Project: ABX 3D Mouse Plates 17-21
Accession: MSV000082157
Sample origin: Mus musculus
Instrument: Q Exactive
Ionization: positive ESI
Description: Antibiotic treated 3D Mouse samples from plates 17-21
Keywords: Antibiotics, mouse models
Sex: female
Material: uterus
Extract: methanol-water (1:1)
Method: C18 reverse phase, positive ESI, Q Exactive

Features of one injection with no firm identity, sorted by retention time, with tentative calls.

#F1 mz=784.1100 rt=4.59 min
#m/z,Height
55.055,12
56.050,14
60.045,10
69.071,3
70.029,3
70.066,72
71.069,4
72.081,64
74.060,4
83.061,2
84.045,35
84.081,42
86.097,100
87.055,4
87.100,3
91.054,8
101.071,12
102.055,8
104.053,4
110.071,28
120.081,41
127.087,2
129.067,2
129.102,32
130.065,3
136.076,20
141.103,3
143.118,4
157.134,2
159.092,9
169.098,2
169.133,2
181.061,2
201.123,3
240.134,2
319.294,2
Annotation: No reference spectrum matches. No formula scored well. Low-mass fragments fit 159.092 C10H11N2+, 136.076 C8H10NO+, 129.102 C6H13N2O+, 120.081 C8H10N+, 110.071 C5H8N3+, 102.055 C4H8NO2+, 101.071 C4H9N2O+, 91.054 C7H7+, 86.097 C5H12N+, 84.081 C5H10N+, 84.045 C4H6NO+, 72.081 C4H10N+, 70.066 C4H8N+, 60.045 C2H6NO+, 56.050 C3H6N+, 55.055 C4H7+.

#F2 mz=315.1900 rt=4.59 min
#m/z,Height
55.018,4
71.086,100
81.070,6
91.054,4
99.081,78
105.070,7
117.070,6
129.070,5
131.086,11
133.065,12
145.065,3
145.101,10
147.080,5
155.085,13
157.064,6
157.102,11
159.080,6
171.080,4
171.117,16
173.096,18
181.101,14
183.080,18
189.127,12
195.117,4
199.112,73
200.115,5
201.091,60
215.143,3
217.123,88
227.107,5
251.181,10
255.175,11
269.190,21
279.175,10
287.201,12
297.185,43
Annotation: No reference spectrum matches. No formula scored well. Low-mass fragments fit 171.117 C13H15+, 157.102 C12H13+, 155.085 C12H11+, 145.101 C11H13+, 131.086 C10H11+, 117.070 C9H9+, 105.070 C8H9+, 99.081 C6H11O+, 81.070 C6H9+, 71.086 C5H11+.

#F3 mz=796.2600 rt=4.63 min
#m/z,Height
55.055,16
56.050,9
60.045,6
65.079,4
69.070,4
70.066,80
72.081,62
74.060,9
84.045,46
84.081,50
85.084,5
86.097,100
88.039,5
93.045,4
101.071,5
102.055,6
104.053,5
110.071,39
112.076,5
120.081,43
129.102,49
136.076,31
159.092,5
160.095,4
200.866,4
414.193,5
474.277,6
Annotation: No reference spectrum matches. No formula scored well. Low-mass fragments fit 159.092 C10H11N2+, 136.076 C8H10NO+, 129.102 C6H13N2O+, 120.081 C8H10N+, 110.071 C5H8N3+, 102.055 C4H8NO2+, 86.097 C5H12N+, 84.081 C5H10N+, 84.045 C4H6NO+, 74.060 C3H8NO+, 72.081 C4H10N+, 70.066 C4H8N+, 60.045 C2H6NO+, 56.050 C3H6N+, 55.055 C4H7+.

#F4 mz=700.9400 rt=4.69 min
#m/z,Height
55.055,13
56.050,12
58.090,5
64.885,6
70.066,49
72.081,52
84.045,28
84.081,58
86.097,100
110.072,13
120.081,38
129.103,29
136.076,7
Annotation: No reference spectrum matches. No formula scored well. Low-mass fragments fit 136.076 C8H10NO+, 129.103 C6H13N2O+, 120.081 C8H10N+, 86.097 C5H12N+, 84.081 C5H10N+, 84.045 C4H6NO+, 72.081 C4H10N+, 70.066 C4H8N+.

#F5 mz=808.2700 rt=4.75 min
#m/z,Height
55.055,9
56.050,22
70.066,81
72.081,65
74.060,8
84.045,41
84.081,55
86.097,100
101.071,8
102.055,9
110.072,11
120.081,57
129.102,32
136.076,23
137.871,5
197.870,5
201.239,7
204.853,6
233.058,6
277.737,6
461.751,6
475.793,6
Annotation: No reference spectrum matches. No formula scored well. Low-mass fragments fit 136.076 C8H10NO+, 129.102 C6H13N2O+, 120.081 C8H10N+, 102.055 C4H8NO2+, 101.071 C4H9N2O+, 86.097 C5H12N+, 84.081 C5H10N+, 84.045 C4H6NO+, 74.060 C3H8NO+, 72.081 C4H10N+, 70.066 C4H8N+, 56.050 C3H6N+, 55.055 C4H7+.

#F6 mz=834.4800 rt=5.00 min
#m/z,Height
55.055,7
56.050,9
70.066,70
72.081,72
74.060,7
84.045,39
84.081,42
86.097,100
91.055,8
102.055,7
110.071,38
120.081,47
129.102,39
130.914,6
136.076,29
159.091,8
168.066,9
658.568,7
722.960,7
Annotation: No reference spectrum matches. No formula scored well. Low-mass fragments fit 168.066 C8H10NO3+, 159.091 C10H11N2+, 136.076 C8H10NO+, 129.102 C6H13N2O+, 120.081 C8H10N+, 110.071 C5H8N3+, 102.055 C4H8NO2+, 91.055 C7H7+, 86.097 C5H12N+, 84.081 C5H10N+, 84.045 C4H6NO+, 74.060 C3H8NO+, 72.081 C4H10N+, 70.066 C4H8N+, 56.050 C3H6N+, 55.055 C4H7+.

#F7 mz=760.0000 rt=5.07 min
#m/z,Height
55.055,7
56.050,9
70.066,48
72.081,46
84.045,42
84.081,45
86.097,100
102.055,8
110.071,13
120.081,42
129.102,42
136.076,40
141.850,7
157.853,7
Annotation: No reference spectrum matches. No formula scored well. Low-mass fragments fit 136.076 C8H10NO+, 129.102 C6H13N2O+, 120.081 C8H10N+, 110.071 C5H8N3+, 102.055 C4H8NO2+, 86.097 C5H12N+, 84.081 C5H10N+, 84.045 C4H6NO+, 72.081 C4H10N+, 70.066 C4H8N+, 56.050 C3H6N+, 55.055 C4H7+.

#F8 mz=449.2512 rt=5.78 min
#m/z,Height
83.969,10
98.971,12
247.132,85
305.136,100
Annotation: Tentative composition C23H38NaO7+.
Peak assignments: m/z 247.132 C15H19O3+; m/z 305.136 C15H22NaO5+
